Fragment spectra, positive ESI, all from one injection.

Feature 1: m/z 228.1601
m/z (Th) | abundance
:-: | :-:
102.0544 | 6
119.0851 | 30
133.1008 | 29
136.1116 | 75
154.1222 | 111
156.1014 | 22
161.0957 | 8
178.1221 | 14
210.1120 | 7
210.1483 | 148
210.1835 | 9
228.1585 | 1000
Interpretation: Likely formula C12H21NO3 ([M+H]+, ion C12H22NO3+). (p = 0.86). Eluted at 2.7 min.
Annotated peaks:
  228.1585 C12H22NO3+ (precursor)
  210.1483 C12H20NO2+ (H2O lost)
  178.1221 C11H16NO+ (CH6O2 lost)
  161.0957 C11H13O+ (CH9NO2 lost)
  156.1014 C8H14NO2+ (C4H8O lost)
  154.1222 C9H16NO+ (C3H6O2 lost)
  136.1116 C9H14N+ (C3H8O3 lost)
  133.1008 C10H13+ (C2H9NO3 lost)
  119.0851 C9H11+

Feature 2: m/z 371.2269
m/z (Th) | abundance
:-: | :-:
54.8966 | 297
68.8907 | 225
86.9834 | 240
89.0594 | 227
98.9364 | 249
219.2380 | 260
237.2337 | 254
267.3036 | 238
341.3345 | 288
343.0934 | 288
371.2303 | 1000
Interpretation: Composition C16H35O9+; not identified further. A better scan would help confirm this. Eluted at 3.2 min.

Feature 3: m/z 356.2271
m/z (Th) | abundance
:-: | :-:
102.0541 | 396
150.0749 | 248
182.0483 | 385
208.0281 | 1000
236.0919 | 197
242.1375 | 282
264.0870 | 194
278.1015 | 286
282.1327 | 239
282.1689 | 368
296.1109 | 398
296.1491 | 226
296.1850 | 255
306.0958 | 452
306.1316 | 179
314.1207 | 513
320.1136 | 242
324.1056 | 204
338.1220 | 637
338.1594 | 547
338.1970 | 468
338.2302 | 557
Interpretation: Fragments with one fitting formula: 102.0541 C4H8NO2+. No confident formula. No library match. Eluted at 3.4 min.

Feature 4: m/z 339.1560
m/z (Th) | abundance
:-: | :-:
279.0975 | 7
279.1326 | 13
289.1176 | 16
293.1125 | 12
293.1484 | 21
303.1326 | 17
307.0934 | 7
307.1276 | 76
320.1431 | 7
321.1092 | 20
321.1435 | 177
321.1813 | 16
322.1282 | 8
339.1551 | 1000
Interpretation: Best ion formula, uncertain: C16H23N2O6+. This ion alone may not settle the call. (p = 0.82). Eluted at 2.8 min.
Annotated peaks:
  339.1551 C16H23N2O6+ (precursor)
  322.1282 C16H20NO6+ (NH3 lost)
  321.1435 C16H21N2O5+ (H2O lost)
  307.1276 C15H19N2O5+ (CH4O lost)
  303.1326 C16H19N2O4+ (2 H2O lost)
  293.1484 C15H21N2O4+ (CH2O2 lost)
  293.1125 C14H17N2O5+ (C2H6O lost)
  289.1176 C15H17N2O4+ (CH6O2 lost)
  279.1326 C14H19N2O4+ (C2H4O2 lost)

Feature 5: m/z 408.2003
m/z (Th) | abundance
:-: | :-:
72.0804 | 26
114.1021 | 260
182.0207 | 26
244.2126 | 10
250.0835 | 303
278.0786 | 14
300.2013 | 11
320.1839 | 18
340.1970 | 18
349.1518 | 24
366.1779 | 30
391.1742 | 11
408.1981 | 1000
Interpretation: Fragments with one fitting formula: 114.1021 C5H12N3+, 72.0804 C4H10N+. Tentative formulas, best first: C16H31ClN5O5+ (97% of fragment height). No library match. Eluted at 3.7 min.

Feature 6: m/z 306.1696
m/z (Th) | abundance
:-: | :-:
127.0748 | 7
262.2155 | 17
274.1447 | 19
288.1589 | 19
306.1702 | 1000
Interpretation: Composition C17H24NO4+; not identified further. A better scan would help confirm this. Eluted at 3.3 min.

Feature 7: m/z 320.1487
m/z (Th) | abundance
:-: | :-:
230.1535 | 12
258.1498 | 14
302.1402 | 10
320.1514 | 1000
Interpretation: Best ion formula, uncertain: C17H22NO5+. Eluted at 2.6 min.

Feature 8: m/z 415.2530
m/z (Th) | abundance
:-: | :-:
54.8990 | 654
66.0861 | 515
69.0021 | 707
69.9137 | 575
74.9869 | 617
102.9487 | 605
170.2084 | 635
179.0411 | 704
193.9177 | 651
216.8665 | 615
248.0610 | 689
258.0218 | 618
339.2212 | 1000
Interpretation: Composition C18H39O10+; not identified further. A better scan would help confirm this. Eluted at 3.4 min.

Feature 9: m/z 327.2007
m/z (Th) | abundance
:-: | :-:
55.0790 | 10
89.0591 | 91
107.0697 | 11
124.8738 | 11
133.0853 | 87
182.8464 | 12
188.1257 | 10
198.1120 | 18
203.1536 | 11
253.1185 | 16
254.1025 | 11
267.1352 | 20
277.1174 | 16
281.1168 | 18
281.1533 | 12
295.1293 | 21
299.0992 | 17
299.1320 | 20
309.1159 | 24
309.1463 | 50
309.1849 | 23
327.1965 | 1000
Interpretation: Fragments with one fitting formula: 133.0853 C6H13O3+, 107.0697 C4H11O3+, 89.0591 C4H9O2+. Often a marker: 133.0853 (polyethylene glycol unit), 89.0591 (polyethylene glycol unit); isomers are possible. No confident formula. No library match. Eluted at 2.9 min.

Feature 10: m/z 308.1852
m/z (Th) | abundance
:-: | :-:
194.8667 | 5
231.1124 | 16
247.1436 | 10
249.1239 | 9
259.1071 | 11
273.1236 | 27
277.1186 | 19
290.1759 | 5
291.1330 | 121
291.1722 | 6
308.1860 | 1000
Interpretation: Likely metal adduct ion. A better scan would help confirm this. (p = 0.78). Eluted at 2.8 min.

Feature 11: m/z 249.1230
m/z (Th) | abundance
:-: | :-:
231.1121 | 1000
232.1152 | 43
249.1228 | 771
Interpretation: Likely formula C13H16N2O3 ([M+H]+, ion C13H17N2O3+). (p = 0.84). Eluted at 2.7 min.
Annotated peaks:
  249.1228 C13H17N2O3+ (precursor)
  231.1121 C13H15N2O2+ (H2O lost)
Structure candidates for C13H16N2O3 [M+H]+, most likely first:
  COc1ccc(C(O)c2nccn2C)cc1OC (0.15)
  CC(C)CC1Nc2cccc(C(=O)O)c2NC1=O (0.04)
  not listed (0.81)

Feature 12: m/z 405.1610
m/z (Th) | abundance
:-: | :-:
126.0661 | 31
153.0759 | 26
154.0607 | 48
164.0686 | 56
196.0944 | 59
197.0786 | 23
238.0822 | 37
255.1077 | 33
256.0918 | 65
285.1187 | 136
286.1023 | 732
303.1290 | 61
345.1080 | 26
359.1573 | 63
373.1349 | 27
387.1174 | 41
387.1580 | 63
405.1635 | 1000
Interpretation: Tentative formulas, best first: C15H25N4O9+ (79% of fragment height). If right, neutral C15H24N4O9, [M+H]+. If C15H25N4O9+: fragment formulas: 303.1290 C11H19N4O6+, 286.1023 C11H16N3O6+, 285.1187 C11H17N4O5+, 256.0918 C10H14N3O5+, 255.1077 C10H15N4O4+, 238.0822 C10H12N3O4+, 154.0607 C6H8N3O2+, 126.0661 C5H8N3O+. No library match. Eluted at 2.7 min.

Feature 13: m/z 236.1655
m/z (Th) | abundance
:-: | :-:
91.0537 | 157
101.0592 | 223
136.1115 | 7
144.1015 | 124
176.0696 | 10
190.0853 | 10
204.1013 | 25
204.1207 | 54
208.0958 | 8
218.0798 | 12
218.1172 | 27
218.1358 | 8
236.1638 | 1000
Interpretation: Fragments with one fitting formula: 144.1015 C7H14NO2+, 101.0592 C5H9O2+, 91.0537 C7H7+. Often a marker: 91.0537 (benzyl or tropylium); isomers are possible. No confident formula. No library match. Eluted at 3.1 min.

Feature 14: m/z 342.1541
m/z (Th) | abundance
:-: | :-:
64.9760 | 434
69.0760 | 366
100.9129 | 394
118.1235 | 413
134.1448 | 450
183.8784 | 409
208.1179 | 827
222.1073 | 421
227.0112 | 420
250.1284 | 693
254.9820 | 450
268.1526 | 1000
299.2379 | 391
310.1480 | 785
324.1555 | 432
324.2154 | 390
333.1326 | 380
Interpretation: Composition C16H24NO7+; not identified further. A better scan would help confirm this. Eluted at 3.6 min.

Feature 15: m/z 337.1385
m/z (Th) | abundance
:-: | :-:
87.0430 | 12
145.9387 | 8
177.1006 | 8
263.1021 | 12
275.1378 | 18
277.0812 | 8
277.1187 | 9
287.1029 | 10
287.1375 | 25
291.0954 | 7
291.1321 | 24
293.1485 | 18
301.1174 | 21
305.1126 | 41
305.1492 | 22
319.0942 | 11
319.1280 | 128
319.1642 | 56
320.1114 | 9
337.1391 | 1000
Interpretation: Best ion formula, uncertain: C16H21N2O6+. (p = 0.81). Eluted at 2.7 min.
Annotated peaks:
  337.1391 C16H21N2O6+ (precursor)
  320.1114 C16H18NO6+ (NH3 lost)
  319.1280 C16H19N2O5+ (H2O lost)
  305.1126 C15H17N2O5+ (CH4O lost)
  301.1174 C16H17N2O4+ (2 H2O lost)
  293.1485 C15H21N2O4+ (CO2 lost)
  291.1321 C15H19N2O4+ (CH2O2 lost)
  291.0954 C14H15N2O5+ (C2H6O lost)
  277.0812 C13H13N2O5+ (C3H8O lost)
  275.1378 C15H19N2O3+ (CH2O3 lost)
  263.1021 C13H15N2O4+ (C3H6O2 lost)
  177.1006 C10H13N2O+
  87.0430 C4H7O2+

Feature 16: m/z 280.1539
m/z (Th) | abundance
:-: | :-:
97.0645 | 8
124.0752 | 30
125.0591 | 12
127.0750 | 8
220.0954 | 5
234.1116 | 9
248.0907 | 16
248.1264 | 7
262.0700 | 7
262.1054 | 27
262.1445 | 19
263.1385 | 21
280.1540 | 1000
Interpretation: Composition C15H22NO4+; not identified further. Eluted at 2.8 min.

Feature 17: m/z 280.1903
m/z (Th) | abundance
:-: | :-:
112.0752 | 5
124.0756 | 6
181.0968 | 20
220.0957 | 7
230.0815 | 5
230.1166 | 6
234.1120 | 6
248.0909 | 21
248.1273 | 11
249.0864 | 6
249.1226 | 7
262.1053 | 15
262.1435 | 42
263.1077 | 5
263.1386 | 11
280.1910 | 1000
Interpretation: Best ion formula, uncertain: C16H26NO3+. This ion alone may not settle the call. Eluted at 3.2 min.

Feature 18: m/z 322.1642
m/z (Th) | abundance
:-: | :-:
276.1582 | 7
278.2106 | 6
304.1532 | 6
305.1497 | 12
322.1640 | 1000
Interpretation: Likely formula C17H23NO5 ([M+H]+, ion C17H24NO5+). Eluted at 3.0 min.

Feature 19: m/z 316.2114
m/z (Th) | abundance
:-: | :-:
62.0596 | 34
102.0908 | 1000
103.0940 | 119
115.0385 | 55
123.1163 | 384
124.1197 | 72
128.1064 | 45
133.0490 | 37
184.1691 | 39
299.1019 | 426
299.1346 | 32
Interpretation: Fragments with one fitting formula: 123.1163 C9H15+, 115.0385 C5H7O3+, 102.0908 C5H12NO+. No confident formula. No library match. Eluted at 3.0 min.

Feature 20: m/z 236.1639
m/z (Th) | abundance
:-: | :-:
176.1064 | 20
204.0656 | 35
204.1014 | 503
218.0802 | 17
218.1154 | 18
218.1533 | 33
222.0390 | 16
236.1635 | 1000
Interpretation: Composition C14H22NO2+; not identified further. A better scan would help confirm this. Eluted at 3.5 min.

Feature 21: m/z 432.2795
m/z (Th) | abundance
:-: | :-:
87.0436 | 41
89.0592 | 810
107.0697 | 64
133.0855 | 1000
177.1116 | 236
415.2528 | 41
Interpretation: [M+NH4]+ of C18H38O10, probably Nonaethylene glycol, OCCOCCOCCOCCOCCOCCOCCOCCOCCO. Class: Organooxygen compounds. (p = 0.88). Eluted at 3.4 min.
Annotated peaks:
  415.2528 C18H39O10+ (NH3 lost)
  177.1116 C8H17O4+ from *CCOCCOCCOCCO
  133.0855 C6H13O3+ from *CCOCCOCCO
  107.0697 C4H11O3+ from *OCCOCCO
  89.0592 C4H9O2+ from *CCOCCO
  87.0436 C4H7O2+
Structure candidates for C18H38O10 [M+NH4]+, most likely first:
  Nonaethylene glycol, OCCOCCOCCOCCOCCOCCOCCOCCOCCO (0.88)
  not listed (0.12)

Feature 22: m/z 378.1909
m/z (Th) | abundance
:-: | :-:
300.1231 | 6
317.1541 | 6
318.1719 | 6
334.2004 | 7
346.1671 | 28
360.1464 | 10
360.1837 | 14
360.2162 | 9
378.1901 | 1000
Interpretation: Best ion formula, uncertain: C20H28NO6+. Eluted at 3.7 min.

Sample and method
Acquired on: Q Exactive
Study design: Deep (>500 m) Pacific Ocean seawater samples from several sites were analysed for refractory dissolved organic matter by untargeted mass spectrometry. The design is descriptive across sampling sites, with blanks and standards as controls.
Sample metadata: run type: standard
Dataset: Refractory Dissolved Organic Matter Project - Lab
